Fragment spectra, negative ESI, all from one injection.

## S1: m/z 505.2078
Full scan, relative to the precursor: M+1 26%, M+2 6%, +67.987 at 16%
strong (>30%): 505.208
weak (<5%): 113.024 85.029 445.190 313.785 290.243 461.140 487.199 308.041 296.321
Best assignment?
Tentative composition C26H33O10-. Elutes at 5.7 min. Energy setting: 15.

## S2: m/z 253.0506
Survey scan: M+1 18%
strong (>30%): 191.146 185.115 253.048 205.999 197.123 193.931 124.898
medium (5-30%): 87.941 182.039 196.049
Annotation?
The ion is C15H9O4-. This scan alone may not settle the call. Some main peaks are unassigned, so the spectrum may be mixed. Elutes at 5.7 min. Energy setting: 15.

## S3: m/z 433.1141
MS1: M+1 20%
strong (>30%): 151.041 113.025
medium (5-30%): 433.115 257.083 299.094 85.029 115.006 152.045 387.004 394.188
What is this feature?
C21H21O10-; most likely C21H22O10 as [M-H]-. No structure assigned. Elutes at 5.8 min. Energy setting: 15.
Peak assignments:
  m/z 85.029 C4H5O2-
  m/z 113.025 C5H5O3-
  m/z 151.041 C8H7O3-
  m/z 257.083 C15H13O4-
  m/z 299.094 C17H15O5-
  m/z 433.115 C21H21O10- precursor
Ranked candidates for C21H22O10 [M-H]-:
  O=C(CCc1cccc(OC2OC(C(=O)O)C(O)C(O)C2O)c1)c1cc(O)ccc1O: 9%
  O=C(CCc1ccccc1O)c1cc(O)ccc1OC1OC(C(=O)O)C(O)C(O)C1O: 4%
  other: 87%

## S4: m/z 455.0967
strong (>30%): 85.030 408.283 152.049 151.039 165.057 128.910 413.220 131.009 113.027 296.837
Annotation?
Tentative composition C21H20NaO10-. Another ion of the same compound would help confirm this. The spectrum may be mixed. Elutes at 5.9 min. Energy setting: 15.

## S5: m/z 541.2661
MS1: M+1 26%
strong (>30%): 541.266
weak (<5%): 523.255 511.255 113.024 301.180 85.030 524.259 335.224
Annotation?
Tentative composition C27H41O11-. This scan alone may not settle the call. Elutes at 6.0 min. Energy setting: 15.
Peak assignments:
  m/z 85.030 C4H5O2-
  m/z 113.024 C5H5O3-
  m/z 301.180 C19H25O3-
  m/z 335.224 C20H31O4-
  m/z 511.255 C26H39O10-
  m/z 523.255 C27H39O10-
  m/z 541.266 C27H41O11- precursor

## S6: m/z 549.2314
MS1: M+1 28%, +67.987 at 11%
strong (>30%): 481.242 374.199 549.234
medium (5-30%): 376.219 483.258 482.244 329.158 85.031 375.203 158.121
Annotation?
Tentative composition C26H38NaO11-. Another ion of the same compound would help confirm this. Elutes at 6.5 min. Energy setting: 15.
Peak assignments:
  m/z 85.031 C4H5O2-
  m/z 549.234 C26H38NaO11- precursor

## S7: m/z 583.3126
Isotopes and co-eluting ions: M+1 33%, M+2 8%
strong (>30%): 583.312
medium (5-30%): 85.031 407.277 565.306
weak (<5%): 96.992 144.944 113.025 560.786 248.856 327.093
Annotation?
Losses from the precursor: H2O to 565.306. Elutes at 6.5 min. Energy setting: 15.

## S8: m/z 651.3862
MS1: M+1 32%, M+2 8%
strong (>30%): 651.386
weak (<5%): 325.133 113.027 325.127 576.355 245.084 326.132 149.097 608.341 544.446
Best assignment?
Losses from the precursor: C2H5NO2 to 576.355. Elutes at 6.5 min. Energy setting: 15.

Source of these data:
Acquired on: Waters SYNAPT G2-S
